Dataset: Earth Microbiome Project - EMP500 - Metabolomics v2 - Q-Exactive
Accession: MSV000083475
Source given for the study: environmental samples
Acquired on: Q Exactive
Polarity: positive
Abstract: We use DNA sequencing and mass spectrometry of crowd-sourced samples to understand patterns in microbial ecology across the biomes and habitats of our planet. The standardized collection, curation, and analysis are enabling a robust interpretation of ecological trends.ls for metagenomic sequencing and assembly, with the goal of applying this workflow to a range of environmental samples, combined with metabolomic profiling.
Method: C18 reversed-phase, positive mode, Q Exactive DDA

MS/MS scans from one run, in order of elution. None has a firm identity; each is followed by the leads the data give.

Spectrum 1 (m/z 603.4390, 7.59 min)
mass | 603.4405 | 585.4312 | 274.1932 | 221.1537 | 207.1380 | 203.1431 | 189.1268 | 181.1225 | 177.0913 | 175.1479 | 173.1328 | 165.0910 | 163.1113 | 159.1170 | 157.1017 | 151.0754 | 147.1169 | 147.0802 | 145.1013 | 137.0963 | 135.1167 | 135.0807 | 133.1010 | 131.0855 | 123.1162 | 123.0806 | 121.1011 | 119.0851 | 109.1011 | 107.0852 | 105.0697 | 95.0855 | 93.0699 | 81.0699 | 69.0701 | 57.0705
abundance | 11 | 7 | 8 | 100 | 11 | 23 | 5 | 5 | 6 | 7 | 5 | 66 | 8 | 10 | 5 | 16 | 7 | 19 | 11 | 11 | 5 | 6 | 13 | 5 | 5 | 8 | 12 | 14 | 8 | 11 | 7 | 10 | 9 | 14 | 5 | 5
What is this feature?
Ion formula probably C40H59O4+. Class: Prenol lipids.
Peak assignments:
  57.0705 C4H9+
  69.0701 C5H9+
  81.0699 C6H9+
  93.0699 C7H9+
  95.0855 C7H11+
  105.0697 C8H9+
  107.0852 C8H11+
  109.1011 C8H13+
  119.0851 C9H11+
  123.0806 C8H11O+
  123.1162 C9H15+
  131.0855 C10H11+
  133.1010 C10H13+
  135.0807 C9H11O+
  137.0963 C9H13O+
  145.1013 C11H13+
  147.0802 C10H11O+
  147.1169 C11H15+
  151.0754 C9H11O2+
  157.1017 C12H13+
  159.1170 C12H15+
  163.1113 C11H15O+
  165.0910 C10H13O2+
  173.1328 C13H17+
  175.1479 C13H19+
  177.0913 C11H13O2+
  181.1225 C11H17O2+
  189.1268 C13H17O+
  203.1431 C14H19O+
  207.1380 C13H19O2+
  221.1537 C14H21O2+
  585.4312 C40H57O3+ (loss of H2O)
  603.4405 precursor

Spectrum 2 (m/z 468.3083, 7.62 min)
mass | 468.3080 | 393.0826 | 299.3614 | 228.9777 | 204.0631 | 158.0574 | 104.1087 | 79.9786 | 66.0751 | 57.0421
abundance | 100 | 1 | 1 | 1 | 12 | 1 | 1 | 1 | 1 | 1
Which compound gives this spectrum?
A weak lead: FA 18:1 amide of tyrosine, C27H43NO4, [M+Na]+. This ion alone may not settle the call.
Peak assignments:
  158.0574 C8H9NNaO+
  204.0631 C9H11NNaO3+
  468.3080 precursor

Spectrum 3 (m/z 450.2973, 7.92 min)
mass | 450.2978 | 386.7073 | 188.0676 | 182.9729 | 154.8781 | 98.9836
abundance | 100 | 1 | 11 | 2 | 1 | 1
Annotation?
Likely the lipid FA 18:2 amide of phenylalanine (C27H41NO3, [M+Na]+). This ion alone may not settle the call.
Peak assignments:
  188.0676 C9H11NNaO2+
  450.2978 precursor
